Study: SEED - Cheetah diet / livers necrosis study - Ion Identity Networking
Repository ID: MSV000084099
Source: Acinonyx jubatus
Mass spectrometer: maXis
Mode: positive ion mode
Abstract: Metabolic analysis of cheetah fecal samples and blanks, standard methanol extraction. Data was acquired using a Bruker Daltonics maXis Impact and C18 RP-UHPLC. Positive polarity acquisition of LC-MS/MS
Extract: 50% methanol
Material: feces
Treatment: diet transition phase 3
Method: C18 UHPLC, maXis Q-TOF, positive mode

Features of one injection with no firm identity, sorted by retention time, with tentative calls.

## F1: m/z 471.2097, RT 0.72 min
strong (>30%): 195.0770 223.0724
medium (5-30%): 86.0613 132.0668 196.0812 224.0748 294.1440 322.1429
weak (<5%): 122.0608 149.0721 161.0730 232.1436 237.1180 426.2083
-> By mass alone: 132.0668 C5H10NO3+, 86.0613 C4H8NO+. No formula scored well. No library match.

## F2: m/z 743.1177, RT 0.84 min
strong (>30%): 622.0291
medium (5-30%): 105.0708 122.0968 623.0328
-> By mass alone: 122.0968 C8H12N+, 105.0708 C8H9+. No formula scored well. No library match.

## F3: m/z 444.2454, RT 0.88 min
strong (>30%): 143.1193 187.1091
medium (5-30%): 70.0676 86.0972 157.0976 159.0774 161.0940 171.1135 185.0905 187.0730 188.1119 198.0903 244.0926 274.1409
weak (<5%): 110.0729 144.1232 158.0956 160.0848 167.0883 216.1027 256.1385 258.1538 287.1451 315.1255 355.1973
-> Likely formula C19H33N5O7 ([M+H]+, ion C19H34N5O7+). A better scan would help confirm this. Estimated probability 0.76.
Assigned peaks: m/z 86.0972 C5H12N+; m/z 110.0729 C5H8N3+; m/z 143.1193 C7H15N2O+; m/z 157.0976 C7H13N2O2+; m/z 159.0774 C6H11N2O3+; m/z 161.0940 C6H13N2O3+; m/z 171.1135 C8H15N2O2+; m/z 187.0730 C7H11N2O4+; m/z 187.1091 C8H15N2O3+; m/z 216.1027 C13H14NO2+; m/z 274.1409 C11H20N3O5+
Chance of each structure for C19H33N5O7 [M+H]+: CC(C)C(N)C(=O)NCC(=O)NC(C(=O)N1CC(O)CC1C(=O)NCC(=O)O)C(C)C 0.13; something else 0.87

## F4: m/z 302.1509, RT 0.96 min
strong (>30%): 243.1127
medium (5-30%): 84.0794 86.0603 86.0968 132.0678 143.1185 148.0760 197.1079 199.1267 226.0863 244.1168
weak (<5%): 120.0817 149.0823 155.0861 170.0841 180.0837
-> Tentative composition C16H20N3O3+. This spectrum alone may not be enough to confirm it. Estimated probability 0.51.
Assigned peaks: m/z 86.0603 C4H8NO+; m/z 86.0968 C5H12N+; m/z 120.0817 C8H10N+; m/z 143.1185 C7H15N2O+; m/z 148.0760 C9H10NO+; m/z 155.0861 C12H11+; m/z 197.1079 C13H13N2+; m/z 226.0863 C14H12NO2+; m/z 243.1127 C14H15N2O2+
Chance of each structure for C16H19N3O3 [M+H]+: prolyltryptophan, O=C(O)C(Cc1c[nH]c2ccccc12)NC(=O)C1CCCN1 0.32; something else 0.68

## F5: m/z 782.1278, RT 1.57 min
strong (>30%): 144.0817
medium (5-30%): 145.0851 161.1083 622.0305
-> By mass alone: 161.1083 C10H13N2+, 144.0817 C10H10N+. No formula scored well. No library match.

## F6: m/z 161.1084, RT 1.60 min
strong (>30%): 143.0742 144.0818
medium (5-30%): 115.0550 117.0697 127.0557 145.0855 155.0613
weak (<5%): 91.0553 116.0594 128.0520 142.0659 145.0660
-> [M+H]+ of C10H12N2, probably Tryptamine, NCCc1c[nH]c2ccccc12. Estimated probability 0.83.
Assigned peaks: m/z 91.0553 C7H7+; m/z 115.0550 C9H7+; m/z 117.0697 C9H9+; m/z 143.0742 C10H9N+•; m/z 144.0818 C10H10N+
Chance of each structure for C10H12N2 [M+H]+: Tryptamine, NCCc1c[nH]c2ccccc12 0.83; something else 0.17

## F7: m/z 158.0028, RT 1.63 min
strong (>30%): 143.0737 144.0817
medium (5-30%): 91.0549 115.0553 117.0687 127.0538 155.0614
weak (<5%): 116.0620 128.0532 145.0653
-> No formula scored well. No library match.

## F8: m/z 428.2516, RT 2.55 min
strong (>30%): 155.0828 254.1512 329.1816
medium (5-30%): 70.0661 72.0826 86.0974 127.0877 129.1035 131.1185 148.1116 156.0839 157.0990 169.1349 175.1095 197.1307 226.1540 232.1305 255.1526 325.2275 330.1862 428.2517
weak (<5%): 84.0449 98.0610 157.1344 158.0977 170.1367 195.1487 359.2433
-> Likely CC(C)C(N)C(=O)N1CCCC1C(=O)NCC(=O)NC(C(=O)NCC(=O)O)C(C)C or a close isomer (C19H33N5O6, [M+H]+). Class: Polypeptides. Estimated probability 0.74.
Assigned peaks: m/z 70.0661 C4H8N+; m/z 86.0974 C5H12N+; m/z 127.0877 C6H11N2O+; m/z 129.1035 C6H13N2O+; m/z 131.1185 C6H15N2O+; m/z 155.0828 C7H11N2O2+; m/z 157.0990 C7H13N2O2+; m/z 158.0977 C11H12N+; m/z 169.1349 C9H17N2O+; m/z 175.1095 C7H15N2O3+; m/z 197.1307 C10H17N2O2+; m/z 232.1305 C9H18N3O4+; m/z 254.1512 C12H20N3O3+; m/z 428.2517 C19H34N5O6+ precursor
Chance of each structure for C19H33N5O6 [M+H]+: CC(C)C(N)C(=O)N1CCCC1C(=O)NCC(=O)NC(C(=O)NCC(=O)O)C(C)C 0.74; something else 0.26
